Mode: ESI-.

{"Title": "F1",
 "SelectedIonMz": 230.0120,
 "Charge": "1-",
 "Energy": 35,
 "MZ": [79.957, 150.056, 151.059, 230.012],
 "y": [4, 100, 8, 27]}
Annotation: [M-H]- of C8H9NO5S, probably Paracetamol sulfate, CC(=O)Nc1ccc(OS(=O)(=O)O)cc1. Eluted at 3.7 min.
Ranked candidates for C8H9NO5S [M-H]-: 86% Paracetamol sulfate, CC(=O)Nc1ccc(OS(=O)(=O)O)cc1; 14% none of these
Assigned peaks: 150.056 C8H8NO2- (*Oc1ccc(NC(C)=O)cc1); 230.012 precursor

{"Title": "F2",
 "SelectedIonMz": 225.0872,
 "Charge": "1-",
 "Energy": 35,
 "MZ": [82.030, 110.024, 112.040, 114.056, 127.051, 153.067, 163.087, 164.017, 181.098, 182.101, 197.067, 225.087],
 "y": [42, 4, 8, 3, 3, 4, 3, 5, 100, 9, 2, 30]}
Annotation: [M-H]- of C10H14N2O4; probably PyroGlu-Pro, O=C1CCC(C(=O)N2CCCC2C(=O)O)N1 or a near isomer. Eluted at 3.7 min.
Ranked candidates for C10H14N2O4 [M-H]-: 85% PyroGlu-Pro, O=C1CCC(C(=O)N2CCCC2C(=O)O)N1; 5% CC1NC(C(=O)N2CCCC2C(=O)O)=CO1; 10% none of these
Assigned peaks: 82.030 C4H4NO- (C6H9NO3 lost); 112.040 C5H6NO2- (C5H7NO2 lost); 153.067 C7H9N2O2- (C3H4O2 lost); 181.098 C9H13N2O2- (CO2 lost); 225.087 precursor

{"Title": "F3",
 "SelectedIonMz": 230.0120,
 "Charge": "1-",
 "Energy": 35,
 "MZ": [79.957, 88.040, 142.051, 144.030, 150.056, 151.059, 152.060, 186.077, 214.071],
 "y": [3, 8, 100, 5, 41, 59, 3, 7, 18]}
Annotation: Tentatively Paracetamol sulfate, CC(=O)Nc1ccc(OS(=O)(=O)O)cc1 (C8H9NO5S, [M-H]-). Class: Organic sulfuric acids and derivatives. Eluted at 3.7 min.
Ranked candidates for C8H9NO5S [M-H]-: 65% Paracetamol sulfate, CC(=O)Nc1ccc(OS(=O)(=O)O)cc1; 7% Benzeneacetamide-4-O-sulphate, NC(=O)Cc1ccc(OS(=O)(=O)O)cc1; 4% 2-Hydroxyacetanilide sulfate, CC(=O)Nc1ccccc1OS(=O)(=O)O; 4% Captan SO3, O=C1N=C(OS(=O)(=O)O)C2CC=CCC12; 20% none of these
Assigned peaks: 142.051 C6H8NO3- (C2O2S lost); 144.030 C5H6NO4- (C3H2OS lost); 150.056 C8H8NO2- (SO3 lost)

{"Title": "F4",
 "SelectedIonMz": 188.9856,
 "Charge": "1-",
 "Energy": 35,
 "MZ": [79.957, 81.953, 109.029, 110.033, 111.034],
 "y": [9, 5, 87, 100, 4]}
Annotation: Likely formula C6H6O5S ([M-H]-, ion C6H5O5S-). Much of the strong signal is not assigned to this ion. Eluted at 3.7 min.

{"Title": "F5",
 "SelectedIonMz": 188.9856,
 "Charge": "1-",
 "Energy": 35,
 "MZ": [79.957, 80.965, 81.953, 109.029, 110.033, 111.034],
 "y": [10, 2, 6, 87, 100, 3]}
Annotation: Likely formula C6H6O5S ([M-H]-, ion C6H5O5S-). Much of the strong signal is not assigned to this ion. Eluted at 3.7 min.

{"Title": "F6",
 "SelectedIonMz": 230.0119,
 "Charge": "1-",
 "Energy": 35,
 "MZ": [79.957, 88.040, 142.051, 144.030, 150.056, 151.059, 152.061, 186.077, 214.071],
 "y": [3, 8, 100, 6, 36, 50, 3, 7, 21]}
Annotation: Tentatively Paracetamol sulfate, CC(=O)Nc1ccc(OS(=O)(=O)O)cc1 (C8H9NO5S, [M-H]-). Class: Organic sulfuric acids and derivatives. Eluted at 3.7 min.
Ranked candidates for C8H9NO5S [M-H]-: 65% Paracetamol sulfate, CC(=O)Nc1ccc(OS(=O)(=O)O)cc1; 7% Benzeneacetamide-4-O-sulphate, NC(=O)Cc1ccc(OS(=O)(=O)O)cc1; 4% 2-Hydroxyacetanilide sulfate, CC(=O)Nc1ccccc1OS(=O)(=O)O; 4% Captan SO3, O=C1N=C(OS(=O)(=O)O)C2CC=CCC12; 20% none of these
Assigned peaks: 142.051 C6H8NO3- (C2O2S lost); 144.030 C5H6NO4- (C3H2OS lost); 150.056 C8H8NO2- (SO3 lost)

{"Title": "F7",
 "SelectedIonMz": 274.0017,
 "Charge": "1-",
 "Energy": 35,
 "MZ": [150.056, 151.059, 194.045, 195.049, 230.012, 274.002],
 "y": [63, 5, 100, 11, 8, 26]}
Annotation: [M-H]- of C9H9NO7S; probably 4-Hydroxyhippuric acid sulfate, O=C(O)CNC(=O)c1cccc(OS(=O)(=O)O)c1 or a near isomer. Eluted at 3.7 min.
Ranked candidates for C9H9NO7S [M-H]-: 47% 4-Hydroxyhippuric acid sulfate, O=C(O)CNC(=O)c1cccc(OS(=O)(=O)O)c1; 53% none of these
Assigned peaks: 150.056 C8H8NO2- (CO5S lost); 194.045 C9H8NO4- (SO3 lost); 230.012 C8H8NO5S- (CO2 lost); 274.002 precursor

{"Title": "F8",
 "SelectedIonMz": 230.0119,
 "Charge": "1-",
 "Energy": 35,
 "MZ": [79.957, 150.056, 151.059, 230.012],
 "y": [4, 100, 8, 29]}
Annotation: [M-H]- of C8H9NO5S, probably Paracetamol sulfate, CC(=O)Nc1ccc(OS(=O)(=O)O)cc1. Eluted at 3.7 min.
Ranked candidates for C8H9NO5S [M-H]-: 86% Paracetamol sulfate, CC(=O)Nc1ccc(OS(=O)(=O)O)cc1; 14% none of these
Assigned peaks: 150.056 C8H8NO2- (*Oc1ccc(NC(C)=O)cc1); 230.012 precursor

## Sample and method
Acquired on: Thermo Orbitrap Exploris 480
Study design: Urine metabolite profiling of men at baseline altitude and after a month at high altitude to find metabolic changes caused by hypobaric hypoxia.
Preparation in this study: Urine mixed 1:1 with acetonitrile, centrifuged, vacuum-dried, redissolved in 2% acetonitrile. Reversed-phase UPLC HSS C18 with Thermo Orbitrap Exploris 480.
Run type: pooled QC
Sample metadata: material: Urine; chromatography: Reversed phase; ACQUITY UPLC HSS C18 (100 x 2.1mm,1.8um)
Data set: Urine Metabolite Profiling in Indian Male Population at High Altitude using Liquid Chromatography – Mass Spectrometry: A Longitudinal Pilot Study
